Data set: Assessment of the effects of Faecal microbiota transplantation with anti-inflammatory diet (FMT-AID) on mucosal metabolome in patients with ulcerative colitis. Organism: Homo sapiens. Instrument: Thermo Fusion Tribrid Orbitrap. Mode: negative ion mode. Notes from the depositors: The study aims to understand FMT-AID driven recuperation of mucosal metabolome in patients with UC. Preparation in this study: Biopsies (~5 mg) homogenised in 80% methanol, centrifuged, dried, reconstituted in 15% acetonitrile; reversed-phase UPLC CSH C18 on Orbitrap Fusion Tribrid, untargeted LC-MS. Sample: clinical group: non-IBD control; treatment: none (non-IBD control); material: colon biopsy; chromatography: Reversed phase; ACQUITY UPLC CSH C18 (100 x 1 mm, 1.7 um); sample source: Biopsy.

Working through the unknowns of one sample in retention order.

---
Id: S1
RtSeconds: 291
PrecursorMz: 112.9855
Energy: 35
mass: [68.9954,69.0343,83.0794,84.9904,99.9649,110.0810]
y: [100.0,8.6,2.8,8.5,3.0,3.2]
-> [M-H]- of C2HF3O2, probably Trifluoroacetic acid, O=C(O)C(F)(F)F. Likely class: Carboxylic acids and derivatives.
Fragment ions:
  68.9954 = CF3-
  84.9904 = CF3O-
Chance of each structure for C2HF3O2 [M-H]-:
  Trifluoroacetic acid, O=C(O)C(F)(F)F: 81%
  other: 19%

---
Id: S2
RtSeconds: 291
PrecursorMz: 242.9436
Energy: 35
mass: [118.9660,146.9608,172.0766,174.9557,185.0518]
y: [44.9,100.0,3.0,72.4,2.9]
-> Reads as inorganic or metal-containing ion. A better scan would help confirm this.

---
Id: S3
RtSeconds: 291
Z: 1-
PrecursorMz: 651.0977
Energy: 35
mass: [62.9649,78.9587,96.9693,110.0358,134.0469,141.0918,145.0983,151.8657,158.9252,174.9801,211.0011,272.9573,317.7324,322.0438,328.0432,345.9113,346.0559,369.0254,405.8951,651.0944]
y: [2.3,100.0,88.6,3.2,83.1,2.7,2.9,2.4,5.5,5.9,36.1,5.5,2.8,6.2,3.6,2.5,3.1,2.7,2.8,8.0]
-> Likely formula C19H26N8O14P2 ([M-H]-, ion C19H25N8O14P2-). Likely class: Pyrimidine nucleotides.
Fragment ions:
  78.9587 = O3P-
  96.9693 = H2O4P-
  134.0469 = C5H4N5-
  174.9801 = C5H4O5P-
  322.0438 = C9H13N3O8P-
  651.0944 = C19H25N8O14P2- (precursor)
Chance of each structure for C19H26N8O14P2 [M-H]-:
  Nc1ccn(C2OC(COP(=O)(O)OC3C(CO)OC(n4cnc5c(N)ncnc54)C3O)C(OP(=O)(O)O)C2O)c(=O)n1: 17%
  Nc1ccn(C2OC(COP(=O)(O)OC3C(COP(=O)(O)O)OC(n4cnc5c(N)ncnc54)C3O)C(O)C2O)c(=O)n1: 6%
  Nc1ccn(C2OC(CO)C(OP(=O)(O)OCC3OC(n4cnc5c(N)ncnc54)C(O)C3OP(=O)(O)O)C2O)c(=O)n1 (in silico): 5%
  Nc1ccn(C2OC(COP(=O)(O)OC3C(CO)OC(n4cnc5c(N)ncnc54)C3OP(=O)(O)O)C(O)C2O)c(=O)n1: 4%
  other: 68%

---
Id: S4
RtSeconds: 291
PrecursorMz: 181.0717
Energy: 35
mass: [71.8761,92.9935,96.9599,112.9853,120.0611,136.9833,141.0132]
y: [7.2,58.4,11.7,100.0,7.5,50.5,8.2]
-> Ion formula probably C6H13O6-. Much of the strong signal is not assigned to this ion. The spectrum may be mixed.

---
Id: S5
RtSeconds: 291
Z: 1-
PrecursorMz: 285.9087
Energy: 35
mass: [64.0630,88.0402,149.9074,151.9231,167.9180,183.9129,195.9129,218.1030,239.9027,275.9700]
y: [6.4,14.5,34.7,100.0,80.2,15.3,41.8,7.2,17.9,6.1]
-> Reads as inorganic or metal-containing ion.

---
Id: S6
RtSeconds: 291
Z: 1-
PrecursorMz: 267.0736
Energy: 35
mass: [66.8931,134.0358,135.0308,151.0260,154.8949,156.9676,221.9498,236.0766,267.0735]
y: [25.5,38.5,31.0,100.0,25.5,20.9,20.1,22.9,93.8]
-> Likely formula C10H12N4O5 ([M-H]-, ion C10H11N4O5-).
Fragment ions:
  134.0358 = C6H4N3O-
  135.0308 = C5H3N4O-
  151.0260 = C5H3N4O2-
  267.0735 = C10H11N4O5- (precursor)
Chance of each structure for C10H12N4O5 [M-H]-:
  Inosine, O=c1nc[nH]c2c1ncn2C1OC(CO)C(O)C1O: 17%
  N#Cc1cn(C2OC(CO)C(O)C2O)c(=O)nc1N: 5%
  O=c1nc2n(C3CC(O)C(CO)O3)ccn2c(=O)[nH]1: 4%
  other: 74%

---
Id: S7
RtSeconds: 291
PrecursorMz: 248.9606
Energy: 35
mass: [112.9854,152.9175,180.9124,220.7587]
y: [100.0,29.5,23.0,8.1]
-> Reads as inorganic or metal-containing ion. A better scan would help confirm this.

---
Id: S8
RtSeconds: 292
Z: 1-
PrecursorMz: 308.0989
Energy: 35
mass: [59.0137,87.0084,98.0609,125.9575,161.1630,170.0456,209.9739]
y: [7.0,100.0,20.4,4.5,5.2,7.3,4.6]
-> Tentatively N-acetylneuraminate, CC(=O)NC1C(O)CC(O)(C(=O)O)OC1C(O)C(O)CO (C11H19NO9, [M-H]-). Likely class: Organooxygen compounds.
Fragment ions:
  59.0137 = C2H3O2-
  87.0084 = C3H3O3-
  98.0609 = C5H8NO-
  170.0456 = C7H8NO4-
Chance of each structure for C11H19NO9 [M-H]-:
  N-acetylneuraminate, CC(=O)NC1C(O)CC(O)(C(=O)O)OC1C(O)C(O)CO: 52%
  Aceneuramic acid, CC(=O)NC(C(O)CC(=O)C(=O)O)C(O)C(O)C(O)CO: 8%
  other: 40%

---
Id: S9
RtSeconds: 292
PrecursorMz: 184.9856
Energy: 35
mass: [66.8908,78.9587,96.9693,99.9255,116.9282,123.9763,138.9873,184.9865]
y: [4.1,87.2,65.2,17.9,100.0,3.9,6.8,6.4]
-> Composition C3H6O7P-; not identified further. The spectrum may be mixed.
Fragment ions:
  78.9587 = O3P-
  96.9693 = H2O4P-
  184.9865 = C3H6O7P- (precursor)

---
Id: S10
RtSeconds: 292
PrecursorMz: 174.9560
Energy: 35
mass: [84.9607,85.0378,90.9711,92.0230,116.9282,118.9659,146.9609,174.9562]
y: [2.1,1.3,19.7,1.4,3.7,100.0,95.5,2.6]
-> Reads as calcium adduct ion (CaC3H3O6-).

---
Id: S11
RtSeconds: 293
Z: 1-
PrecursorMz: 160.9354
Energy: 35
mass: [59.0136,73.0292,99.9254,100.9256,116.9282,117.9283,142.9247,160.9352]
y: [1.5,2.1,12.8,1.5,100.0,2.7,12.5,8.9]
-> Reads as inorganic or metal-containing ion.

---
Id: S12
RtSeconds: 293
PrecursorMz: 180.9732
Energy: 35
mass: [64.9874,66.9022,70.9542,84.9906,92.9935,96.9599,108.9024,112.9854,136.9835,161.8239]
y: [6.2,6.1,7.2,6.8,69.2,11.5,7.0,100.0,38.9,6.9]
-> Tentatively Trifluoroacetic acid, O=C(O)C(F)(F)F (C2HF3O2, [M-H+HCOONa]-). Another ion of the same compound would help confirm this. The spectrum may be mixed.
Fragment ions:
  64.9874 = HO4-
  84.9906 = CF3O-
  112.9854 = C2F3O2-
  136.9835 = C2HF3NaO2-

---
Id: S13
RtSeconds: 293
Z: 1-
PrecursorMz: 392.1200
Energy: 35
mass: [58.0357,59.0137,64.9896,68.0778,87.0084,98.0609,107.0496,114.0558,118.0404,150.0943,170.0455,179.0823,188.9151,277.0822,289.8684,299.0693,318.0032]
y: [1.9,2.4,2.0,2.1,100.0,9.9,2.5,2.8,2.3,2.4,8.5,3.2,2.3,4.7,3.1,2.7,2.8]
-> Likely formula C15H23NO11 ([M-H]-, ion C15H22NO11-). Likely class: Organooxygen compounds.
Fragment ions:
  87.0084 = C3H3O3-
  98.0609 = C5H8NO-
  170.0455 = C7H8NO4-
Chance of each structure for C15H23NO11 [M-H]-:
  CC(=O)NC1C(O)CC(O)(C(=O)O)OC1C(O)C(COC(C)=O)OC(C)=O: 18%
  CC(=O)NC1C(O)CC(O)(C(=O)O)OC1C(OC(C)=O)C(O)COC(C)=O: 12%
  CC(=O)NC(C(O)CC(=O)C(=O)O)C(O)C(OC(C)=O)C(O)COC(C)=O: 3%
  other: 67%

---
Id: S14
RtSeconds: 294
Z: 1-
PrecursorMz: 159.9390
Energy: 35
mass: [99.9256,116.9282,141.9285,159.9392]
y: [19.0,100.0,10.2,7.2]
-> Reads as inorganic or metal-containing ion.

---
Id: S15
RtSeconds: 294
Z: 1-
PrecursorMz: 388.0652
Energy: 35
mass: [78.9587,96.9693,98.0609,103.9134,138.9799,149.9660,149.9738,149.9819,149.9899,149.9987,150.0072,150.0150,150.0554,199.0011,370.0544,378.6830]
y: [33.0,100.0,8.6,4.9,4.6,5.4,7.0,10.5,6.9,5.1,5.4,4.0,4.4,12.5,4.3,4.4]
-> Tentatively 5-N-Acetyl-9-O-phospho-neuraminic acid, CC(=O)NC1C(O)CC(O)(C(=O)O)OC1C(O)C(O)COP(=O)(O)O (C11H20NO12P, [M-H]-). Likely class: Organooxygen compounds.
Fragment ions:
  78.9587 = O3P-
  96.9693 = H2O4P-
  98.0609 = C5H8NO-
  138.9799 = C2H4O5P-
  150.0554 = C8H8NO2-
  199.0011 = C4H8O7P-
  370.0544 = C11H17NO11P-
Chance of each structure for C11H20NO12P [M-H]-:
  5-N-Acetyl-9-O-phospho-neuraminic acid, CC(=O)NC1C(O)CC(O)(C(=O)O)OC1C(O)C(O)COP(=O)(O)O: 67%
  CC(=O)NC(C(O)CC(=O)C(=O)O)C(O)C(O)C(O)COP(=O)(O)O: 14%
  other: 19%

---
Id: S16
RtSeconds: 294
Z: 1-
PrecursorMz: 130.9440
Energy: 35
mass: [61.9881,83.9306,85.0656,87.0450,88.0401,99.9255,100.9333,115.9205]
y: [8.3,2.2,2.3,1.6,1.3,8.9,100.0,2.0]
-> Reads as inorganic or metal-containing ion.
